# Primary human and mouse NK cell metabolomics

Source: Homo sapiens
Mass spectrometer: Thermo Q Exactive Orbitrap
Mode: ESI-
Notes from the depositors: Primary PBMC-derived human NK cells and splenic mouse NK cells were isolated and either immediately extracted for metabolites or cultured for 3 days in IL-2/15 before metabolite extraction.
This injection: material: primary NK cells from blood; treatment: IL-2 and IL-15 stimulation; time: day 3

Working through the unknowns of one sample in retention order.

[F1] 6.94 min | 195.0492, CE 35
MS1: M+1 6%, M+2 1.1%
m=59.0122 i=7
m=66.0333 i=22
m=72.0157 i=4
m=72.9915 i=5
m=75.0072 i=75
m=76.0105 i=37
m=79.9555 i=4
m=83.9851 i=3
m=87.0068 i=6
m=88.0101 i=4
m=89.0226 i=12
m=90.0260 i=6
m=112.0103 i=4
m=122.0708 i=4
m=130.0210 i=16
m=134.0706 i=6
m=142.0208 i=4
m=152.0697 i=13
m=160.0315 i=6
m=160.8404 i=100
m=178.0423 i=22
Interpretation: Ion formula C6H11O7-; adduct and structure open. Some main peaks are unassigned, so the spectrum may be mixed.

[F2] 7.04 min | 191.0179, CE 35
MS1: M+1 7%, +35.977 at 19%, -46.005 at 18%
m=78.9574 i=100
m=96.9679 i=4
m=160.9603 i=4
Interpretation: Ion formula C6H7O7-; adduct and structure open. A better scan would help confirm this. Some main peaks are unassigned, so the spectrum may be mixed.

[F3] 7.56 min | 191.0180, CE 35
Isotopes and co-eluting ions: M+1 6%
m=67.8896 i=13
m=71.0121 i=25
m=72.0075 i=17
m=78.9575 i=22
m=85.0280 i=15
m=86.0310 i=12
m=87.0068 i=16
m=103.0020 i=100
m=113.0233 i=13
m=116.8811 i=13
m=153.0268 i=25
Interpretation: Best ion formula, uncertain: C6H7O7-. Some main peaks are unassigned, so the spectrum may be mixed.

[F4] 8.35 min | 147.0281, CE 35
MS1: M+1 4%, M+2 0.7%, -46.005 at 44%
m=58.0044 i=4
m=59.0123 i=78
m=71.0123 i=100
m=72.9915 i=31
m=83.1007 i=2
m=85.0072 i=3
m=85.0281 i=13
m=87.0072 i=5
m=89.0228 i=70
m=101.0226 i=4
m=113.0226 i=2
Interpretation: Best ion formula, uncertain: C5H7O5-. Some main peaks are unassigned, so the spectrum may be mixed.

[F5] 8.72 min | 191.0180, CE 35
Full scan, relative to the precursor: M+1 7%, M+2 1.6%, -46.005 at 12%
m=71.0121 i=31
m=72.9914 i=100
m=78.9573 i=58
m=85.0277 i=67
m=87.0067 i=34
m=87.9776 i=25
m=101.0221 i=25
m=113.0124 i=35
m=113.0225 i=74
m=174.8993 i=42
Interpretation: Best ion formula, uncertain: C6H7O7-. Another ion of the same compound would help confirm this. Some main peaks are unassigned, so the spectrum may be mixed.

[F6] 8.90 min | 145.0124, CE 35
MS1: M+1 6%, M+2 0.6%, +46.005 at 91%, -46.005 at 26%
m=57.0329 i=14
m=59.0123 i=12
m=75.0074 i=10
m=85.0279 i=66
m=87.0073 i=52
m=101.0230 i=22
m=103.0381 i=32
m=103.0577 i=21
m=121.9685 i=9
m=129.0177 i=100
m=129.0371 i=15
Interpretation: Losses from the precursor: CO2 to 101.0230, C3H2O3 to 59.0123. Best ion formula, uncertain: C5H5O5-. Some main peaks are unassigned, so the spectrum may be mixed.

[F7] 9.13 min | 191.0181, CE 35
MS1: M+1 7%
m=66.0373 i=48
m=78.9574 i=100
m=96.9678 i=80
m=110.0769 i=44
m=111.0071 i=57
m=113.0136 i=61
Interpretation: Ion formula C6H7O7-; adduct and structure open. A better scan would help confirm this. Some main peaks are unassigned, so the spectrum may be mixed.

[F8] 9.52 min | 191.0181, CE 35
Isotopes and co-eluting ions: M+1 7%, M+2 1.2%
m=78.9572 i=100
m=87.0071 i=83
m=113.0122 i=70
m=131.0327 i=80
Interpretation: Ion formula C6H7O7-; adduct and structure open. A better scan would help confirm this. Some main peaks are unassigned, so the spectrum may be mixed.

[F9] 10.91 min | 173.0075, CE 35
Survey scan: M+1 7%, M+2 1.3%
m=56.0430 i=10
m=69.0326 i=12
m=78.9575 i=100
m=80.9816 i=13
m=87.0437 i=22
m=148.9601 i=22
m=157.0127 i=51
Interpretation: Best ion formula, uncertain: C6H5O6-. Another ion of the same compound would help confirm this. Some main peaks are unassigned, so the spectrum may be mixed.
